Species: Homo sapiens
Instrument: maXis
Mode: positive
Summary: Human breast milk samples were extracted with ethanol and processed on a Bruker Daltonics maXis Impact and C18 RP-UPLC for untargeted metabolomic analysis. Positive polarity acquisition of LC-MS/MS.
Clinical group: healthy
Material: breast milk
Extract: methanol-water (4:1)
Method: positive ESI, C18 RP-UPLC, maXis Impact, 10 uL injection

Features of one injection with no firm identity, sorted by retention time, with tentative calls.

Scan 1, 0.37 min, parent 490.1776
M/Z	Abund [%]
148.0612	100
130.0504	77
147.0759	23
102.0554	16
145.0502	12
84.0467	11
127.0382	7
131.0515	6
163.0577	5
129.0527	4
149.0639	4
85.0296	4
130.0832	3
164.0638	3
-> Reads as magnesium adduct ion (MgC17H30N4O11+). Estimated probability 0.56.

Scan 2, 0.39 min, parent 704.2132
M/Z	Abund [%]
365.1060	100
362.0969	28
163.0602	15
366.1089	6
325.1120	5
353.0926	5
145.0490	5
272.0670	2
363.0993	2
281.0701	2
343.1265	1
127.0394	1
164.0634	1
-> Ranked ion formulas (unconfirmed): C24H44NNaO19P+ (100% of fragment height).

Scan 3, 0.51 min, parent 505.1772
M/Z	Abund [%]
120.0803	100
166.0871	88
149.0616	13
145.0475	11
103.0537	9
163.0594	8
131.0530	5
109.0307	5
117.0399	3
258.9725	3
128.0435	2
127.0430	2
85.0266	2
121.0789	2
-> Small ions: 120.0803 C8H10N+, 103.0537 C8H7+. Possible markers: 120.0803 (phenylalanine immonium).

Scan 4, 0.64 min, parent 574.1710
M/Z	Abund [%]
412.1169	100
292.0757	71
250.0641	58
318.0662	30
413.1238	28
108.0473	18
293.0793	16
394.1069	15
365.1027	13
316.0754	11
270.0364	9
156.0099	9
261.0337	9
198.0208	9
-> Mass differences fit C6H12O6 to 394.1069, C12H20O10 to 250.0641. Ranked ion formulas (unconfirmed): C26H33NNaO10S+ (97% of fragment height).

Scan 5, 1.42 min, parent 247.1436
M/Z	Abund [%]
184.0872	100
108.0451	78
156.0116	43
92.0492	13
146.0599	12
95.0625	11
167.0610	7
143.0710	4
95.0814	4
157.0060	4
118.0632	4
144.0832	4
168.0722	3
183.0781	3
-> Ion formula probably C14H19N2O2+.

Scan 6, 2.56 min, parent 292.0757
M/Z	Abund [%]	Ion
134.0608	100	C8H8NO+
226.0964	92
184.0880	57	C11H10N3+
198.0222	48	C8H8NO3S+ loss of C5H6N2
108.0442	32	C6H6NO+
292.0772	26	precursor
94.0536	18	C5H6N2+•
185.0696	16
150.0542	15
227.0990	15
185.0884	15
183.0793	15	C11H9N3+•
199.0295	10	C8H9NO3S+•
135.0620	10
-> Likely CC(=O)Nc1ccc(S(=O)(=O)Nc2ccccn2)cc1 (C13H13N3O3S, [M+H]+). Likely class: Benzene and substituted derivatives. Estimated probability 0.80.
Ranked candidates for C13H13N3O3S [M+H]+: CC(=O)Nc1ccc(S(=O)(=O)Nc2ccccn2)cc1 0.80; none of these 0.20

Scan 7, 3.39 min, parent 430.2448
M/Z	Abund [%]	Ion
216.1231	100	C10H18NO4+
159.0670	22
123.1161	17	C9H15+
217.1288	14
115.0391	12	C5H7O3+
242.1381	7	C12H20NO4+
252.9143	7
84.0766	7
159.1074	6
126.9528	6
211.9836	6
160.0727	5
284.9025	5
99.0487	5
-> Ion formula probably C21H36NO8+. A better scan would help confirm this. Estimated probability 0.67.

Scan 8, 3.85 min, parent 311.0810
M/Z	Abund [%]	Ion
156.0768	100	C6H10N3O2+
108.0449	44	C6H6NO+
156.0118	25	C6H6NO2S+
154.0614	15	C6H8N3O2+
173.0586	14	C9H7N3O+•
311.0810	14	precursor
245.1036	13	C12H13N4O2+ loss of H2O2S
218.0232	10	C6H8N3O4S+ loss of C6H7N
92.0501	9	C6H6N+
157.0791	8
230.0799	8
141.0535	7
155.0686	7
127.0502	4
-> Likely Sulfadimethoxine, COc1cc(NS(=O)(=O)c2ccc(N)cc2)nc(OC)n1 (C12H14N4O4S, [M+H]+). Likely class: Benzene and substituted derivatives. Estimated probability 0.78.
Ranked candidates for C12H14N4O4S [M+H]+: Sulfadimethoxine, COc1cc(NS(=O)(=O)c2ccc(N)cc2)nc(OC)n1 0.78; sulphamoprine, COc1cc(OC)nc(NS(=O)(=O)c2ccc(N)cc2)n1 0.09; Sulfadoxine, COc1ncnc(NS(=O)(=O)c2ccc(N)cc2)c1OC 0.05; none of these 0.08

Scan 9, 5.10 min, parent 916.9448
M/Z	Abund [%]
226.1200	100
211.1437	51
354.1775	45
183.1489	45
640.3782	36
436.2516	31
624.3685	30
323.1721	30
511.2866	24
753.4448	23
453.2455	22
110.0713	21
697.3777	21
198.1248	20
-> Small ions: 110.0713 C5H8N3+. Possible markers: 110.0713 (histidine immonium).

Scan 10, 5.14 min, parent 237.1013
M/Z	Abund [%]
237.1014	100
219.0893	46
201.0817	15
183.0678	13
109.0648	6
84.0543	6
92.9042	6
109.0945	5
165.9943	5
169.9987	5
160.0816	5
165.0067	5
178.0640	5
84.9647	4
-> Ion formula probably C15H13N2O+. A better scan would help confirm this.

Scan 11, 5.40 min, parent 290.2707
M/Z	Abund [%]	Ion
242.2492	100	C15H32NO+ loss of CH4O2
290.2693	39	precursor
243.2529	19
88.0782	15
272.2575	13	C16H34NO2+ loss of H2O
176.9794	10
119.0907	9
194.9495	9
255.2558	8
273.2589	7
201.0858	7
187.0028	7
243.1123	6
189.0586	6
-> The ion is C16H36NO3+. A better scan would help confirm this. Estimated probability 0.91.

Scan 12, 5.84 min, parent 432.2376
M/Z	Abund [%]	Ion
119.0848	100	C9H11+
135.0796	69
107.0852	23	C8H11+
281.1368	17
199.9399	11
136.0849	11
270.9578	9
430.2391	8
302.8985	8
413.0649	8
142.0031	8
363.1117	8
91.0560	8
329.1596	7
-> The ion is C24H34NO6+. A better scan would help confirm this. Estimated probability 0.94.

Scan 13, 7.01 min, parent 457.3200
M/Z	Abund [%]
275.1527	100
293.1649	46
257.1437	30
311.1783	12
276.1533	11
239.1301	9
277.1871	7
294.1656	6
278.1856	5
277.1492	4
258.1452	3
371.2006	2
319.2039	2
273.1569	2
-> Ranked ion formulas (unconfirmed): C23H45N4O3S+ (73% of fragment height).

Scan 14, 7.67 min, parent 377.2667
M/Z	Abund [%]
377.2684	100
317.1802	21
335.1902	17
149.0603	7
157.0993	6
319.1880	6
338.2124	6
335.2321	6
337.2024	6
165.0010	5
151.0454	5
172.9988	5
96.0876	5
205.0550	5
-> The ion is C21H38NaO4+. Another ion of the same compound would help confirm this.

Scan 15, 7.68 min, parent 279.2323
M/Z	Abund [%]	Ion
95.0859	100	C7H11+
109.1000	53
123.1163	39	C9H15+
91.0562	35
81.0690	34
135.1166	32	C10H15+
107.0849	27	C8H11+
119.0871	20
121.1021	17	C9H13+
93.0702	15	C7H9+
131.0886	15
149.1336	15	C11H17+
105.0703	12	C8H9+
145.1000	11
-> The ion is C18H31O2+. A better scan would help confirm this. Estimated probability 0.98.
